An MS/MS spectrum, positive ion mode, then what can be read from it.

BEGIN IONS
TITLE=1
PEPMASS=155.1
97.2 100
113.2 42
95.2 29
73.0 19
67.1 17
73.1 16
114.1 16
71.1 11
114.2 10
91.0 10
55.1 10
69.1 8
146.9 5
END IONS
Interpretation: Tentative composition C10H19O+. This spectrum alone may not be enough to confirm it. It comes off at 7.6 min.

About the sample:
Listed for the study as a whole: Synechococcus, environmental samples
Mass spectrometer: Orbitrap ID-X
This injection: extract: PPL solid-phase extraction; method: Orbitrap ID-X, positive mode, MS2; material: algal extract
Data set: DOM Interlab-LCMS 2021 - lab13
Accession: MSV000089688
